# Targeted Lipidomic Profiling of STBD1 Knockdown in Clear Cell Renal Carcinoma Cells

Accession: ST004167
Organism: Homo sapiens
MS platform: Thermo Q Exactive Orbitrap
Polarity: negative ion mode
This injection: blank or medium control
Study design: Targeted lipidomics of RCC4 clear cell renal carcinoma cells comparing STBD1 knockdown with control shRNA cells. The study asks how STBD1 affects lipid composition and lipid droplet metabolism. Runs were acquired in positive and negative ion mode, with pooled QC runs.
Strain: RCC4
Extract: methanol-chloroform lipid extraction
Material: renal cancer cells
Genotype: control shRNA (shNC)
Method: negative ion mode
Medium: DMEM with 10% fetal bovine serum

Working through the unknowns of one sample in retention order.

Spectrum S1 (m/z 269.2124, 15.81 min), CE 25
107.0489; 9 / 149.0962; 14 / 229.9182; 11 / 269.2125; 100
Best ion formula, uncertain: C16H29O3-.

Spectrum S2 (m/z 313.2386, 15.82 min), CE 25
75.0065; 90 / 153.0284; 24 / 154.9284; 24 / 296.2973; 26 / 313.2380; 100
Best ion formula, uncertain: C18H33O4-. Much of the strong signal is not assigned to this ion.

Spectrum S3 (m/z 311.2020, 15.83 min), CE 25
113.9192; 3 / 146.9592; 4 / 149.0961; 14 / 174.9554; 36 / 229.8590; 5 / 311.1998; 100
Best ion formula, uncertain: C21H27O2-.

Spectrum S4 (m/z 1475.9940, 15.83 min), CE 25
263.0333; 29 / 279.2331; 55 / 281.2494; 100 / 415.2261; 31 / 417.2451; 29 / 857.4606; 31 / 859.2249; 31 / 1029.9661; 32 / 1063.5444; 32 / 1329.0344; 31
Tentatively the lipid CL 72:5 (C81H148O17P2, [M+Na-2H]-). Another ion of the same compound would help confirm this. (p = 0.67)

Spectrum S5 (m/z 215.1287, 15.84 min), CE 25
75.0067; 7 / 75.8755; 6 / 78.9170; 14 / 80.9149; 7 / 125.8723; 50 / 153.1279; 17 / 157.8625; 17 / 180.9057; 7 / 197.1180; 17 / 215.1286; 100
Ion C11H19O4-, likely [M-H]- of C11H20O4; structure open.

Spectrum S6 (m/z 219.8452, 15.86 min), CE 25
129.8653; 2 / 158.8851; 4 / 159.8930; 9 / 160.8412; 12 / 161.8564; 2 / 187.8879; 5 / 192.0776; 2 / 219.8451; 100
Likely inorganic or metal-containing ion. (p = 0.80)

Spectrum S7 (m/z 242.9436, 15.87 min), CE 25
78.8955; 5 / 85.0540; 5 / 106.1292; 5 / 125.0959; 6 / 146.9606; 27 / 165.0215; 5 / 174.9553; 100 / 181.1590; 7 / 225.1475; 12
Likely inorganic or metal-containing ion. This scan alone may not settle the call. (p = 0.78)

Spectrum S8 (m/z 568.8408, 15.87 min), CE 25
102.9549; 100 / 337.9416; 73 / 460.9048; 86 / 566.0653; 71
Likely inorganic or metal-containing ion. (p = 0.65)

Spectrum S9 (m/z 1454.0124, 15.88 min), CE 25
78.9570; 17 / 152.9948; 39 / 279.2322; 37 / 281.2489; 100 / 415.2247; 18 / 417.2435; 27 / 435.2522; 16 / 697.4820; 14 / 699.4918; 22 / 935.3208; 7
Ion C81H147O17P2-, likely [M-H]- of C81H148O17P2; structure open. Class: Glycerophospholipids. This scan alone may not settle the call. (p = 0.72)

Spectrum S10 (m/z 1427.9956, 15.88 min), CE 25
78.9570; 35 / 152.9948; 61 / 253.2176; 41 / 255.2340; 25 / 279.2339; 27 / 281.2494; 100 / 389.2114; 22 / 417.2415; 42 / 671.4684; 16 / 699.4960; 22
Tentatively the lipid CL 70:4 (C79H146O17P2, [M-H]-). This scan alone may not settle the call. (p = 0.68)

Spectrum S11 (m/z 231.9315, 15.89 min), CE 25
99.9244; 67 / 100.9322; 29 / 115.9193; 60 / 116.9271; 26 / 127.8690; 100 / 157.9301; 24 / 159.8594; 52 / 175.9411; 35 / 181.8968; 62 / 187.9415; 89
Likely inorganic or metal-containing ion. (p = 0.80)

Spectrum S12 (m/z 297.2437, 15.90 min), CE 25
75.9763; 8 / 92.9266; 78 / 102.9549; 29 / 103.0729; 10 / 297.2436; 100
The ion is C18H33O3-. The spectrum may be mixed.

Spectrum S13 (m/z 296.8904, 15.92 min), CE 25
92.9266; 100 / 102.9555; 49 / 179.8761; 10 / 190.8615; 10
Likely inorganic or metal-containing ion. (p = 0.65)

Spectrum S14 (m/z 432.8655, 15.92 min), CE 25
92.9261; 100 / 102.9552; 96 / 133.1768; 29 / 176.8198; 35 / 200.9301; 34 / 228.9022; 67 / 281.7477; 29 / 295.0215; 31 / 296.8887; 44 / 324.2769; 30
Likely inorganic or metal-containing ion. (p = 0.65)

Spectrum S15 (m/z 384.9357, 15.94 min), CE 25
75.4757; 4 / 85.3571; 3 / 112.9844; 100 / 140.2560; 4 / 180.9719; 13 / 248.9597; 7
Reads as salt cluster ion (C6O6F9Na2-). (p = 0.96)
